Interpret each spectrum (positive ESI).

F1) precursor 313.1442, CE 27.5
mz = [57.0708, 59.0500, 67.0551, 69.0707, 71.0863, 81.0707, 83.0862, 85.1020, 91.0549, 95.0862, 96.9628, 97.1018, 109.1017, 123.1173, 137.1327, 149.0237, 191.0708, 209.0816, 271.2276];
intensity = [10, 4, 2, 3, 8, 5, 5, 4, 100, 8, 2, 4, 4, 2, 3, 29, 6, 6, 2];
ion = ["C4H9+", "", "", "", "C5H11+", "C6H9+", "C6H11+", "C6H13+", "C7H7+", "C7H11+", "", "C7H13+", "", "", "", "C8H5O3+", "C11H11O3+", "C11H13O4+", ""]
Best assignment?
[M+H]+ of C19H20O4; probably Benzyl butyl phthalate, CCCCOC(=O)c1ccccc1C(=O)OCc1ccccc1 or a near isomer. Class: Benzene and substituted derivatives. Confidence 0.89. The spectrum may be mixed. Retention time: 885 s.
Chance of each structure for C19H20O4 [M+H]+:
Benzyl butyl phthalate, CCCCOC(=O)c1ccccc1C(=O)OCc1ccccc1 (89%)
none of these (11%)

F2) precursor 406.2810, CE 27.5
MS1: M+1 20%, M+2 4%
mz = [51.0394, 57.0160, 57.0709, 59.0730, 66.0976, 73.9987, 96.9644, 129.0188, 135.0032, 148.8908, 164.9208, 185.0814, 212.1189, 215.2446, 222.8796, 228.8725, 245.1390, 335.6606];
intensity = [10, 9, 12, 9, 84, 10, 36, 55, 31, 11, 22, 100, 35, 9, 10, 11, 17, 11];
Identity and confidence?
Ion C20H40NO7+, likely [M+NH4]+ of C20H36O7; structure open. Retention time: 887 s.

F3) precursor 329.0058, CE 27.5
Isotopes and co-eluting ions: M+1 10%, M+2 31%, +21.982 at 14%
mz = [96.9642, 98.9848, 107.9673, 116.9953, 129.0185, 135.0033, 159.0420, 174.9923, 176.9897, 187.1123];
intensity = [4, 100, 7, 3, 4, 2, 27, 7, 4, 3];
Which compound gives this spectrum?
Tentative composition C9H19Cl3O4P+. What was isolated is the M+2 isotope of that ion. Retention time: 887 s.

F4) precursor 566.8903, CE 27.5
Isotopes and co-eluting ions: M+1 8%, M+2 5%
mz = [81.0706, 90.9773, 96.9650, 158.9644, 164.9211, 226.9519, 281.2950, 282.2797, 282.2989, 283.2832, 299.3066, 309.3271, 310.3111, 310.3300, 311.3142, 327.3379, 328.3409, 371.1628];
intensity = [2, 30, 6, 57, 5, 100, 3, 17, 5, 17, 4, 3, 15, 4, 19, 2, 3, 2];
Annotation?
Reads as salt cluster ion (C8O8F12Na5+). Confidence 0.82. Retention time: 888 s.

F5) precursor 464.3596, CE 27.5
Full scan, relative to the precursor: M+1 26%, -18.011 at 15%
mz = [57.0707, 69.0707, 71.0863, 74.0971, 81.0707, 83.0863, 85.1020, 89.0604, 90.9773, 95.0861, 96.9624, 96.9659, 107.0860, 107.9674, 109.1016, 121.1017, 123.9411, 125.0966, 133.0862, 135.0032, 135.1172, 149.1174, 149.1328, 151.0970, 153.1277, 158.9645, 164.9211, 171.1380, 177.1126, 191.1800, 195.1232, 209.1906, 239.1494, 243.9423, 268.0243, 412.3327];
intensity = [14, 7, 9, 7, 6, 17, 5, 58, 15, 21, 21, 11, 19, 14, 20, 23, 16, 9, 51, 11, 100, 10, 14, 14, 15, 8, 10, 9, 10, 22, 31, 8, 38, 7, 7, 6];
ion = ["C4H9+", "C5H9+", "C5H11+", "", "C6H9+", "C6H11+", "C6H13+", "", "", "C7H11+", "", "", "C8H11+", "", "C8H13+", "C9H13+", "", "C8H13O+", "", "", "C10H15+", "C7H17O3+", "C11H17+", "C6H15O4+", "C10H17O+", "", "", "C10H19O2+", "", "C14H23+", "C8H19O5+", "C14H25O+", "C10H23O6+", "", "", ""]
What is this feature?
Tentative composition C24H50NO7+. The call may need more than this one scan. Confidence 0.81. Retention time: 888 s.
Chance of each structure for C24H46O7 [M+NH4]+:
Tetraethylene glycol di(2-ethylhexanoate), CCCCC(CC)C(=O)OCCOCCOCCOCCOC(=O)C(CC)CCCC (48%)
2-[2-[2-(2-octanoyloxyethoxy)ethoxy]ethoxy]ethyl octanoate, CCCCCCCC(=O)OCCOCCOCCOCCOC(=O)CCCCCCC (3%)
none of these (49%)

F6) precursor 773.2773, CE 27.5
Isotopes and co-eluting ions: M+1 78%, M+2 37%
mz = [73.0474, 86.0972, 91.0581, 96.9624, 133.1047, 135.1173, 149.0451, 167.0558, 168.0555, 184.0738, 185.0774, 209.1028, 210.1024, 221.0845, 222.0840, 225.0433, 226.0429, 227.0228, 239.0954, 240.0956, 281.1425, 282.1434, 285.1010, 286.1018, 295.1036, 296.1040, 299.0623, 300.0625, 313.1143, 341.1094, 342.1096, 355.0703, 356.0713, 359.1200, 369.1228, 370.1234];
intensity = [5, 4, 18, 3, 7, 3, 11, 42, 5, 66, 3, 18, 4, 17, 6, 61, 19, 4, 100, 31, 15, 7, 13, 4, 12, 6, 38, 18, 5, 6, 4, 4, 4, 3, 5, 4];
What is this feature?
Reads as siloxane background ion. A better scan would help confirm this. Confidence 0.93. Retention time: 890 s.

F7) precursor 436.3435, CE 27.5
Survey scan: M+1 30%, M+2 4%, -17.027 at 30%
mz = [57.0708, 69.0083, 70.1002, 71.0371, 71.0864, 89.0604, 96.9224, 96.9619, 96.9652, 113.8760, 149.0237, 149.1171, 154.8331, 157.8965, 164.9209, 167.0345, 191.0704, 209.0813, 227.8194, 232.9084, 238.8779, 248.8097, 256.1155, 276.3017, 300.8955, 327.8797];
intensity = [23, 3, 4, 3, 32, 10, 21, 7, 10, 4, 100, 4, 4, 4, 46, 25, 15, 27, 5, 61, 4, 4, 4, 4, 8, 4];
ion = ["C4H9+", "", "", "", "C5H11+", "", "", "", "", "", "C8H5O3+", "", "", "", "", "C8H7O4+", "C11H11O3+", "C11H13O4+", "", "", "", "", "", "", "", ""]
Annotation?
Tentative composition C26H46NO4+. Another ion of the same compound would help confirm this. Confidence 0.67. Retention time: 892 s.

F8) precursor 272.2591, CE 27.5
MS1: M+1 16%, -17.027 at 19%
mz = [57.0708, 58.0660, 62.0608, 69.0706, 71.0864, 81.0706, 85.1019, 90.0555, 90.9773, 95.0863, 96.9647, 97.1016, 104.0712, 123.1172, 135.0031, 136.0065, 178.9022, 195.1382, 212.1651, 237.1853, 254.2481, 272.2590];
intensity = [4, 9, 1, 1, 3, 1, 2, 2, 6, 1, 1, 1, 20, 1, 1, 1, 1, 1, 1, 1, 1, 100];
ion = ["C4H9+", "C3H8N+", "", "", "C5H11+", "", "C6H13+", "C3H8NO2+", "", "", "", "", "C4H10NO2+", "", "", "", "", "", "", "", "C16H32NO+ loss of H2O", "C16H34NO2+ (precursor)"]
What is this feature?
[M+H]+ of C16H33NO2; a weak lead is 2-(Dodecyldimethylammonio)acetate, CCCCCCCCCCCC[N+](C)(C)CC(=O)[O-] or something close to it. Class: Carboxylic acids and derivatives. Confidence 0.70. Retention time: 892 s.
Chance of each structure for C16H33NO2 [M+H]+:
2-(Dodecyldimethylammonio)acetate, CCCCCCCCCCCC[N+](C)(C)CC(=O)[O-] (70%)
none of these (30%)

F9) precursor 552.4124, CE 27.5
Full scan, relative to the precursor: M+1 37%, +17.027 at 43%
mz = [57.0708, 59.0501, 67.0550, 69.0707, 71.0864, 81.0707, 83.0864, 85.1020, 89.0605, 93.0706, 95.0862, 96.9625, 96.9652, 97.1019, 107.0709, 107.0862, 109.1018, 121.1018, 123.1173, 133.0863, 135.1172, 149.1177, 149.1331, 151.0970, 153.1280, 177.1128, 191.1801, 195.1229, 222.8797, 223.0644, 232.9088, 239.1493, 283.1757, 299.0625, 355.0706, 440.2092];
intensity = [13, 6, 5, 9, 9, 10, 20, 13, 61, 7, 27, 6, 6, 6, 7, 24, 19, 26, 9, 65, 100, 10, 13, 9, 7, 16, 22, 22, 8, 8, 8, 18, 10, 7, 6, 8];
ion = ["C4H9+", "C3H7O+", "C5H7+", "C5H9+", "C5H11+", "C6H9+", "C6H11+", "C6H13+", "C4H9O2+", "C7H9+", "C7H11+", "", "", "C7H13+", "C4H11O3+", "C8H11+", "C8H13+", "C9H13+", "C9H15+", "C6H13O3+", "C10H15+", "C7H17O3+", "C11H17+", "C6H15O4+", "C10H17O+", "C8H17O4+", "C14H23+", "C8H19O5+", "", "", "", "C10H23O6+", "C12H27O7+", "", "", ""]
What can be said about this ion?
Tentative composition C28H58NO9+. Confidence 0.64. Retention time: 893 s.

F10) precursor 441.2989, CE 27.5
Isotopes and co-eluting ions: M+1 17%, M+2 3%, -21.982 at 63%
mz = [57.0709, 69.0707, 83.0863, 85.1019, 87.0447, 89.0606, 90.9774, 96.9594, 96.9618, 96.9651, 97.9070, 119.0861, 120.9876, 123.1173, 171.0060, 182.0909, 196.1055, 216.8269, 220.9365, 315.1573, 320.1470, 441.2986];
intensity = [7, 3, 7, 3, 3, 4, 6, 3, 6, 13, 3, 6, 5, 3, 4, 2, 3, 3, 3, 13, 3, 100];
ion = ["C4H9+", "C5H9+", "C6H11+", "C6H13+", "C4H7O2+", "", "", "", "", "", "", "C9H11+", "", "C9H15+", "", "", "", "", "", "C17H24NaO4+", "", "C26H42NaO4+ (precursor)"]
Annotation?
Tentative composition C26H42NaO4+. A better scan would help confirm this. Confidence 0.69. Retention time: 893 s.
Chance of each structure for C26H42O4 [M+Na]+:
Diisononyl phthalate, CC(C)CCCCCCOC(=O)c1ccccc1C(=O)OCCCCCCC(C)C (21%)
none of these (79%)

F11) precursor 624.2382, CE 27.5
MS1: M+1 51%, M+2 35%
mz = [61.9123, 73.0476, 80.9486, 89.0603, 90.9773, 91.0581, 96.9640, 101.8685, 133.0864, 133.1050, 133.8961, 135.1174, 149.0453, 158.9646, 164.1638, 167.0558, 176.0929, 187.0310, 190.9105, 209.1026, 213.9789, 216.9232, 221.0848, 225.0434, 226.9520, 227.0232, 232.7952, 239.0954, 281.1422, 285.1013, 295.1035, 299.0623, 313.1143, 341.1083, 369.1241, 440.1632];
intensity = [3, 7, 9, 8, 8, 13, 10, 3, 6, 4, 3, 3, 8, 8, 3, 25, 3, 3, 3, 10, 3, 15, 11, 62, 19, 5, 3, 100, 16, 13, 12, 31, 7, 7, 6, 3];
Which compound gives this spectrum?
Reads as siloxane background ion. Confidence 0.95. Retention time: 894 s.

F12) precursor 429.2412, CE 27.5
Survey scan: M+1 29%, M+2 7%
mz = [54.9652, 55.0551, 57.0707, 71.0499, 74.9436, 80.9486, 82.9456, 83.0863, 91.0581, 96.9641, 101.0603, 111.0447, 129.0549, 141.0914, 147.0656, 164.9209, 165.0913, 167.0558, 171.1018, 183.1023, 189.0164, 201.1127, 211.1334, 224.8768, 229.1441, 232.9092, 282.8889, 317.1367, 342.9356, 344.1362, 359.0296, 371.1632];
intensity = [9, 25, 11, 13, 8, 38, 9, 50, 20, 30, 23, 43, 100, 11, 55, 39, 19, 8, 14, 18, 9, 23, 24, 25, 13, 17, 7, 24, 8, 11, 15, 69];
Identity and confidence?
Reads as magnesium adduct ion (MgC14H37N4O9+). Confidence 0.59. Retention time: 895 s.

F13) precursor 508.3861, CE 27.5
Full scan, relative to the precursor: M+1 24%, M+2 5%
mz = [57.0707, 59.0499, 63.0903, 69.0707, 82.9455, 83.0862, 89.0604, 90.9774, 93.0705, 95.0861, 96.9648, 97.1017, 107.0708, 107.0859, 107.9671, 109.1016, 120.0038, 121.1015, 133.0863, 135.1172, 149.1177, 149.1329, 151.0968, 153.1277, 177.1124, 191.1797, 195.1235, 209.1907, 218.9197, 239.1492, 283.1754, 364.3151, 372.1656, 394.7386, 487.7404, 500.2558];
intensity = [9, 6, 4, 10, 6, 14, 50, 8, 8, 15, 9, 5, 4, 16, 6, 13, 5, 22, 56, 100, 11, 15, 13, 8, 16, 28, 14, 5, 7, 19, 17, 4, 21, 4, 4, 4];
ion = ["C4H9+", "C3H7O+", "", "C5H9+", "", "C6H11+", "C4H9O2+", "", "C7H9+", "C7H11+", "", "C7H13+", "C4H11O3+", "C8H11+", "", "C8H13+", "", "C9H13+", "C6H13O3+", "C10H15+", "C7H17O3+", "C11H17+", "C6H15O4+", "C10H17O+", "C8H17O4+", "C14H23+", "C8H19O5+", "C14H25O+", "", "C10H23O6+", "C12H27O7+", "", "", "", "", ""]
What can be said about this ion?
Ion C26H54NO8+, likely [M+NH4]+ of C26H50O8; structure open. Confidence 0.76. Retention time: 896 s.

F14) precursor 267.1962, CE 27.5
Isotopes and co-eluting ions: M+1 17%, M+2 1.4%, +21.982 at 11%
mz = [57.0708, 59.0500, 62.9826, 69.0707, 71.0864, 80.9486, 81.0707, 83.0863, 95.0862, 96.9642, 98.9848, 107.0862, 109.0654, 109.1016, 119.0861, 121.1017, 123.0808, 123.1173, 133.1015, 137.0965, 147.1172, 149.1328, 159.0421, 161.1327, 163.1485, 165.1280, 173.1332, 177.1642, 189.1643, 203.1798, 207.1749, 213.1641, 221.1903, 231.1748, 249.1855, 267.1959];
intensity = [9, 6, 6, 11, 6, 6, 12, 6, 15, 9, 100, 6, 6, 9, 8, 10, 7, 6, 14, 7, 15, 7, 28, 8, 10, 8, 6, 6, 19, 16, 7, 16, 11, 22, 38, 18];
ion = ["C4H9+", "C3H7O+", "", "C5H9+", "C5H11+", "", "C6H9+", "C6H11+", "C7H11+", "", "", "C8H11+", "C7H9O+", "C8H13+", "C9H11+", "C9H13+", "C8H11O+", "C9H15+", "C10H13+", "C9H13O+", "C11H15+", "C11H17+", "", "C12H17+", "C12H19+", "C11H17O+", "C13H17+ loss of C3H10O3", "C13H21+ loss of C3H6O3", "C14H21+ loss of C2H6O3", "C15H23+ loss of CH2O2 + H2O", "C14H23O+ loss of C2H4O2", "C16H21+ loss of 3 H2O", "C15H25O+ loss of CH2O2", "C16H23O+ loss of 2 H2O", "C16H25O2+ loss of H2O", "C16H27O3+ (precursor)"]
Identity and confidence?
The ion is C16H27O3+. Confidence 0.96. Retention time: 896 s.

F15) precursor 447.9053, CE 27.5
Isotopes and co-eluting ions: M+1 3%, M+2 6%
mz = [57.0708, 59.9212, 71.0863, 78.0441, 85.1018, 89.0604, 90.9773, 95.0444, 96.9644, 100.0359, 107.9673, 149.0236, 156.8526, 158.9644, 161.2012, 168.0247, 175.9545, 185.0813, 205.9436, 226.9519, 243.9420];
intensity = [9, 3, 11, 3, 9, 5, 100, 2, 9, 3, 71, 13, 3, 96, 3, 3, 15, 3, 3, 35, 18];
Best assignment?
Reads as inorganic or metal-containing ion. Confidence 0.80. Retention time: 896 s.

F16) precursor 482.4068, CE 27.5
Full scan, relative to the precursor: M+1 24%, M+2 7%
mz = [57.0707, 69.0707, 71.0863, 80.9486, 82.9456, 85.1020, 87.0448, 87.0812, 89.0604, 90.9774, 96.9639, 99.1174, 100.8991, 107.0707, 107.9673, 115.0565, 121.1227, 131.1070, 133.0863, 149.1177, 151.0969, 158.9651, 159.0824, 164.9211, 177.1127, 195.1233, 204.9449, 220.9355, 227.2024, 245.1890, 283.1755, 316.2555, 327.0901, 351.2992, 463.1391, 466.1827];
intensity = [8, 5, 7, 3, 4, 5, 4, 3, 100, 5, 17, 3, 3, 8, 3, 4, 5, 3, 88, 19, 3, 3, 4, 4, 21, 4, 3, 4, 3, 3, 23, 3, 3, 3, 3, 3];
ion = ["C4H9+", "C5H9+", "C5H11+", "", "", "C6H13+", "C4H7O2+", "", "", "", "", "", "", "C4H11O3+", "", "", "", "", "", "C7H17O3+", "", "", "", "", "", "C8H19O5+", "", "", "", "", "C12H27O7+", "", "", "", "", ""]
What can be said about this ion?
Ion C25H56NO7+, likely [M+NH4]+ of C25H52O7; structure open. Class: Organooxygen compounds. Confidence 0.87. Retention time: 896 s.
Chance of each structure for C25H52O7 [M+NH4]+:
CCCCCCCCCCCCCOCCOCCOCCOCCOCCOCCO (23%)
CCCCCCCCCCCC(C)OCCOCCOCCOCCOCCOCCO (in silico) (8%)
none of these (69%)

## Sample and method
Source: Homo sapiens
Mass spectrometer: Thermo Q Exactive Orbitrap
Preparation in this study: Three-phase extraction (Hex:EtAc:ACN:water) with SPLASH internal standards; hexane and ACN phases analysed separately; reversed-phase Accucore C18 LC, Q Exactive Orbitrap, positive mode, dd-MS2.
Sample: clinical group: healthy; extract: acetonitrile phase (polar lipids); material: adipose tissue; chromatography: Reversed phase; Thermo Accucore C18 (150 x 2.1mm,2.6um); extraction phase: ACN
Project: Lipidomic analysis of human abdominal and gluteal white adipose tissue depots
